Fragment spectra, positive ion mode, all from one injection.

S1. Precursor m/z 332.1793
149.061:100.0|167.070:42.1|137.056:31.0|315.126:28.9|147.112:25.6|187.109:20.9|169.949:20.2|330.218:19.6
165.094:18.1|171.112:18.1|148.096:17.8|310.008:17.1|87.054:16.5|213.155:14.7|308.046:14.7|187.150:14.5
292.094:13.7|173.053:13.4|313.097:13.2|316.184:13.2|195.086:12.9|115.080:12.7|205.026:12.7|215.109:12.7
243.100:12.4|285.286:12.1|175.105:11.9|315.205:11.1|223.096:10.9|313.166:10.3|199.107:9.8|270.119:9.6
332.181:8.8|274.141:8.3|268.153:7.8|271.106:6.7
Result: By mass alone: 148.096 C6H14NO3+, 87.054 C3H7N2O+. No formula scored well. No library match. Retention time: 1.9 min.

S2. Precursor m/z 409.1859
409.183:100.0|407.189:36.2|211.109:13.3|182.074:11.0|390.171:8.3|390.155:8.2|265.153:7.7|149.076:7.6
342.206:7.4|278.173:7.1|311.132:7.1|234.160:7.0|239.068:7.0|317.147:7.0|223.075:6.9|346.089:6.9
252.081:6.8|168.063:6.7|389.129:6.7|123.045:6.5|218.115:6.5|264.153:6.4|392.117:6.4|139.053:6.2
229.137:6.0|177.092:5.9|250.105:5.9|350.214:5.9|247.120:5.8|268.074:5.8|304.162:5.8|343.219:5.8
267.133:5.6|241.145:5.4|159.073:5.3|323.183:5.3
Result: Mass differences fit C3H2O3 to 323.183. By mass alone: 123.045 C7H7O2+. No formula scored well. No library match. Retention time: 2.4 min.

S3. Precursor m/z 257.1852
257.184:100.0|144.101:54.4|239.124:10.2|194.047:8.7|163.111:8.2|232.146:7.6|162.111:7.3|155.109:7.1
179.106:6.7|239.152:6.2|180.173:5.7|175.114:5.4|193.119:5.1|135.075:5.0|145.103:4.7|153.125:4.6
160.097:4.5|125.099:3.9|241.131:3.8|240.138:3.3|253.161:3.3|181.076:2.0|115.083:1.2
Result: Tentative formulas, best first: C13H25N2O3+ (47% of fragment height). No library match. Retention time: 2.7 min.

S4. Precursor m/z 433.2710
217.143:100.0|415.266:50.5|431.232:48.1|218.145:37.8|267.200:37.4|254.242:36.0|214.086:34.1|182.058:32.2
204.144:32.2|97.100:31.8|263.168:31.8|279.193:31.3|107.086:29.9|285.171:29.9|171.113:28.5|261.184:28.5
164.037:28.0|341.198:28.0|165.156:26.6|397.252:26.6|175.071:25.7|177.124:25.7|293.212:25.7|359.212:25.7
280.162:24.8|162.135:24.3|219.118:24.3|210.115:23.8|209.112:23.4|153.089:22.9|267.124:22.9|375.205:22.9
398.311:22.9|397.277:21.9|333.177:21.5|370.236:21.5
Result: By mass alone: 107.086 C8H11+, 97.100 C7H13+. No formula scored well. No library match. Retention time: 5.1 min.

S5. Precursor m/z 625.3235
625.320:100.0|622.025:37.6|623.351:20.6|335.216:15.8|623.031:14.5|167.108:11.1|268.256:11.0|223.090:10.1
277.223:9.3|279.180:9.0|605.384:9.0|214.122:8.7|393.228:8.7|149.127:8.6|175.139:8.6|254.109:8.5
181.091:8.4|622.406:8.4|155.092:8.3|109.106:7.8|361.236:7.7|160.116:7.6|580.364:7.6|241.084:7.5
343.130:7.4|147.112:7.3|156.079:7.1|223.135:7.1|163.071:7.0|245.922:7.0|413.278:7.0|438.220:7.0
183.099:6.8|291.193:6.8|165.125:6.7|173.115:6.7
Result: Ion formula probably C30H50NaO12+. A better scan would help confirm this. Retention time: 5.3 min.

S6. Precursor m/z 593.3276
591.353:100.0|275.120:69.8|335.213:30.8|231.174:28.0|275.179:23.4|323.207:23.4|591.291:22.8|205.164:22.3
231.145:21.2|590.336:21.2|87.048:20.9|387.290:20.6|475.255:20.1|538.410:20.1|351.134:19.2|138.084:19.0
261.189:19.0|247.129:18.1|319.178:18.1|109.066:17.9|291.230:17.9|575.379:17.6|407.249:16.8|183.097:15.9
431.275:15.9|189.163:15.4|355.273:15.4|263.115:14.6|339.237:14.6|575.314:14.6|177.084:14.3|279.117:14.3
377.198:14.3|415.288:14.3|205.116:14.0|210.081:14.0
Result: Mass differences fit H2O to 575.314, C6H10O5 to 431.275. No formula scored well. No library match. Retention time: 5.6 min.

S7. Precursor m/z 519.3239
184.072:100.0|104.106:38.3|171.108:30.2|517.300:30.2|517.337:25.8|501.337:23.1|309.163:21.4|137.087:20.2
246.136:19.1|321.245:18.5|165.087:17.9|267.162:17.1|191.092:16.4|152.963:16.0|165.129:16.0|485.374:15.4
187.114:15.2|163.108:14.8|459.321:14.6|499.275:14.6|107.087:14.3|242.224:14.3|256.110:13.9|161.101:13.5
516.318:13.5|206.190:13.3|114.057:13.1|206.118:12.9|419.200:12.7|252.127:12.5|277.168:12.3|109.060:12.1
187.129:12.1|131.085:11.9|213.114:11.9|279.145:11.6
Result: By mass alone: 131.085 C10H11+, 104.106 C5H14NO+. No formula scored well. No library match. Retention time: 5.7 min.

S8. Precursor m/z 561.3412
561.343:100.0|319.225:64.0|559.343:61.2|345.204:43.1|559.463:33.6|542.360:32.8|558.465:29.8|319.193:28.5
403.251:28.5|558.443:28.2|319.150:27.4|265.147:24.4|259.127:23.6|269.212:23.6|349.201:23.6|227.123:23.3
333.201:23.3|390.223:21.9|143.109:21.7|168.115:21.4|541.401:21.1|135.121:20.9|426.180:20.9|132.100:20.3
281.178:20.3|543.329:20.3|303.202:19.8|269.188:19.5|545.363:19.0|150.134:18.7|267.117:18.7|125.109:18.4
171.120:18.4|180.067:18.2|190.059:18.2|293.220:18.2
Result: Ion formula probably C32H49O8+. Some main peaks are unassigned, so the spectrum may be mixed. Retention time: 5.9 min.

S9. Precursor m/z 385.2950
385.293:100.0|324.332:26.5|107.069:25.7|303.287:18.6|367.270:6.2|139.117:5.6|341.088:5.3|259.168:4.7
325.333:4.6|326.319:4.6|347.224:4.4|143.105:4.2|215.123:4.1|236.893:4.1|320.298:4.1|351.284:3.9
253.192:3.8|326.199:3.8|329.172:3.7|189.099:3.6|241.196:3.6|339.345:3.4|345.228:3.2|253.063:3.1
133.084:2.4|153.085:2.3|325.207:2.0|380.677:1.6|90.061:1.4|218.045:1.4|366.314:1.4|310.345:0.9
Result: Ion formula probably C20H42NaO5+. Another ion of the same compound would help confirm this. Retention time: 6.8 min.

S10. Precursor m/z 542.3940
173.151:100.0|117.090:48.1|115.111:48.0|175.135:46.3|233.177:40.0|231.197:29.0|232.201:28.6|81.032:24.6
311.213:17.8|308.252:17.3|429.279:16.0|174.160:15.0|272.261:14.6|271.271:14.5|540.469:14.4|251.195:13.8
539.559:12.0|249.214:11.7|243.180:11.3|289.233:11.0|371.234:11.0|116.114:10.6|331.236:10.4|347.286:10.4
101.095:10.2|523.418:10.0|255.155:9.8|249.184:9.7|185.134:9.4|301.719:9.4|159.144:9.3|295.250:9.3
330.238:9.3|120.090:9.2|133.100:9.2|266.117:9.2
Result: By mass alone: 174.160 C8H20N3O+, 133.100 C10H13+. Tentative formulas, best first: C32H52N3O4+ (85% of fragment height). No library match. Retention time: 8.5 min.

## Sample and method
Sample origin: Homo sapiens
Instrument: maXis
Preparation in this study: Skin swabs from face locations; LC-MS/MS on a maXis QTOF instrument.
Sample metadata: treatment: Colgate facial cleanser; time: day 1, 4 hours after first use; material: facial skin swab
Title: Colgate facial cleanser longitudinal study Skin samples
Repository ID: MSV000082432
